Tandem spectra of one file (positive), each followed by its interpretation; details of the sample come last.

{"title": 1, "precursor": 643.1377, "mz_array": [333.0633,567.3140,355.1617,334.0662,454.2295,468.2464,539.3231,226.1196,244.0963,86.0966,568.3176,294.1494,335.0613,228.1346,245.1846,87.0573,226.0833,426.2365,569.3273,455.2404,357.1809,440.2496,340.1508,211.1446,102.0570,183.1131,200.1400,519.2704,327.1722,239.0686,258.1109,339.2005,462.2501,469.2483,540.3214,84.0467], "intensity_array": [100.0,31.2,24.0,20.7,19.7,17.2,10.7,9.1,8.3,7.7,7.3,6.1,5.6,5.5,5.3,5.2,5.2,4.8,4.4,4.3,4.2,4.1,4.1,3.9,3.8,3.7,3.5,3.5,3.3,3.2,3.0,3.0,2.9,2.9,2.9,2.8], "assignment": ["","","","","","","","","","C5H12N+","","","","","","","","","","","","","","","","","","","","","","","","","",""]}
Annotation: The ion is C24H28N8NaO8S2+. A better scan would help confirm this. (p = 0.96). Elutes at 261 s.

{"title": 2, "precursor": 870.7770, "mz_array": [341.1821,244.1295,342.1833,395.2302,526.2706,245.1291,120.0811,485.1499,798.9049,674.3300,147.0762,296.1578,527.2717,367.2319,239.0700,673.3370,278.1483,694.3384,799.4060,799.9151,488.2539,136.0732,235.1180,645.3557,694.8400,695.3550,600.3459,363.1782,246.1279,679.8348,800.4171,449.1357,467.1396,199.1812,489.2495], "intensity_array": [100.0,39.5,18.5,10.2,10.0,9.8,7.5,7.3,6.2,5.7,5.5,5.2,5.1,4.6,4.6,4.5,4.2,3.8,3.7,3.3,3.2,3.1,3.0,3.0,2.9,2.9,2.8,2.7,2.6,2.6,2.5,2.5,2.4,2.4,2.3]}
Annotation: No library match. No confident formula. Fragments with one fitting formula: 147.0762 C5H11N2O3+, 120.0811 C8H10N+. Elutes at 261 s.

{"title": 3, "precursor": 384.2150, "mz_array": [184.0733,104.1065,125.0008,201.1497,86.0974,384.2159,186.0762,258.1137,127.1118,366.2025], "intensity_array": [100.0,25.0,11.8,10.1,9.7,4.4,3.6,2.9,2.8,2.2], "assignment": ["C5H15NO4P+","C5H14NO+","C2H6O4P+","C11H21O3+","C5H12N+","C16H35NO7P+ (precursor)","","","",""]}
Annotation: Tentatively the lipid LPC 8:0 (C16H34NO7P, [M+H]+). (p = 0.61). Elutes at 267 s.

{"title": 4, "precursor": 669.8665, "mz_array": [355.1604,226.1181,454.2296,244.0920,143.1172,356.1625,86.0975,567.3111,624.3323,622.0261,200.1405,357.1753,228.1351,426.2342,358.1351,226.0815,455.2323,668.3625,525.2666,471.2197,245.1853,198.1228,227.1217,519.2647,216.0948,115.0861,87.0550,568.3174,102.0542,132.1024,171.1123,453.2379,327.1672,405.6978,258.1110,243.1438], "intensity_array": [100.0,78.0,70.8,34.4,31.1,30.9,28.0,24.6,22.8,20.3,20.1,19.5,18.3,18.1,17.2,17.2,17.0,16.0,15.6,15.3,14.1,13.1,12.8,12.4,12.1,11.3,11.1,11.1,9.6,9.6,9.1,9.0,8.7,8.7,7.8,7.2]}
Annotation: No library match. No confident formula. Fragments with one fitting formula: 132.1024 C6H14NO2+, 115.0861 C5H11N2O+, 102.0542 C4H8NO2+, 87.0550 C3H7N2O+. Elutes at 270 s.

{"title": 5, "precursor": 576.3502, "mz_array": [404.7265,405.2284,390.7295,342.2030,231.1703,391.2307,183.1490,155.0812,447.2701,86.0971,211.1440,461.2702,410.2518,447.7723,342.7051,356.2010,405.7273,127.0858,461.7701,331.1913,467.2698,70.0661,313.6917,391.7303,356.7039,564.3297,254.1529,240.1568,317.1948,331.6940,327.6895,283.1692,441.3106,517.8150,376.2160,393.2225], "intensity_array": [100.0,52.2,44.9,38.0,35.9,29.1,28.7,22.2,21.9,19.4,18.6,16.5,16.5,15.5,15.5,14.3,13.6,11.7,11.0,10.5,10.0,9.9,9.1,7.6,6.8,6.8,6.6,6.5,6.2,5.7,5.6,5.2,5.0,4.8,4.6,4.6], "assignment": ["","C23H33O6+","","","C11H23N2O3+","C15H31N6O6+","C10H19N2O+","C7H11N2O2+","C22H35N6O4+","C5H12N+","C11H19N2O2+","","","","","","","C6H11N2O+","","C20H27O4+","","C4H8N+","","","","","C17H20NO+","","","","","C19H23O2+","","","","C18H29N6O4+"]}
Annotation: Best ion formula, uncertain: C28H46N7O6+. This spectrum alone may not be enough to confirm it. (p = 0.63). Elutes at 270 s.

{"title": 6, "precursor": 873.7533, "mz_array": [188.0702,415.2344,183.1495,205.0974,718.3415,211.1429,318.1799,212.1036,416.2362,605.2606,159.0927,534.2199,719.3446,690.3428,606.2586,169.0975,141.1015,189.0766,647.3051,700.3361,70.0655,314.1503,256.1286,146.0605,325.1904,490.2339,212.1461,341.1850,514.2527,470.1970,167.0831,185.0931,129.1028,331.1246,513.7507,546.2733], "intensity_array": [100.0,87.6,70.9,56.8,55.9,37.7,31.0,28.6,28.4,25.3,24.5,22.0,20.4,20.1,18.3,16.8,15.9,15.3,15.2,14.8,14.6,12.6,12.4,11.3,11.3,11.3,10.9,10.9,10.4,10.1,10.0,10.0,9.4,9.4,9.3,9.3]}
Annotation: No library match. No confident formula. Fragments with one fitting formula: 129.1028 C6H13N2O+, 70.0655 C4H8N+. Elutes at 278 s.

{"title": 7, "precursor": 227.1388, "mz_array": [97.0288,157.0612,114.0548,129.0665,158.0616,68.9978,90.9478], "intensity_array": [100.0,87.4,23.1,11.3,5.3,4.5,4.4], "assignment": ["C5H5O2+","C6H9N2O3+ (loss of C5H10)","C5H8NO2+","C5H9N2O2+ (loss of C6H10O)","","C3HO2+",""]}
Annotation: Tentatively pentobarbital, CCCC(C)C1(CC)C(=O)NC(=O)NC1=O (C11H18N2O3, [M+H]+). Likely class: Azolidines. (p = 0.58). Elutes at 282 s.
Structure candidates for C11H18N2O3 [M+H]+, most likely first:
  pentobarbital, CCCC(C)C1(CC)C(=O)NC(=O)NC1=O: 0.58
  5-ethyl-5-pentan-3-yl-1,3-diazinane-2,4,6-trione, CCC(CC)C1(CC)C(=O)NC(=O)NC1=O: 0.06
  Amobarbital, CCC1(CCC(C)C)C(=O)N=C(O)NC1=O: 0.06
  5-ethyl-1-pentan-2-yl-1,3-diazinane-2,4,6-trione, CCCC(C)N1C(=O)NC(=O)C(CC)C1=O: 0.05
  none of these: 0.25

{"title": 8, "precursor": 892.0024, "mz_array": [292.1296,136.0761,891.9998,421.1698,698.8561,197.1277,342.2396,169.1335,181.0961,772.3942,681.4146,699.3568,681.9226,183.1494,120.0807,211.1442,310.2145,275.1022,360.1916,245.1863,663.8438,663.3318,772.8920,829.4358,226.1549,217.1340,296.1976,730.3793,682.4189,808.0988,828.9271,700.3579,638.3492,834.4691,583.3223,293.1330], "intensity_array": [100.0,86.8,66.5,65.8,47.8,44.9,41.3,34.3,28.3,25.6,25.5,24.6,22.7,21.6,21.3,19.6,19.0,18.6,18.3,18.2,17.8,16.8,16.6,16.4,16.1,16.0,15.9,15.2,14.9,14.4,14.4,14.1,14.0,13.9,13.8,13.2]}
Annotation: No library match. No confident formula. Fragments with one fitting formula: 136.0761 C8H10NO+, 120.0807 C8H10N+. Commonly read as 136.0761 (tyrosine immonium), 120.0807 (phenylalanine immonium), though other structures fit. Elutes at 287 s.

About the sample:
Source given for the study: food metagenome
Acquired on: maXis
Extract: ethanol
Method: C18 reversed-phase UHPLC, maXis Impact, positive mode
Material: yogurt
Project: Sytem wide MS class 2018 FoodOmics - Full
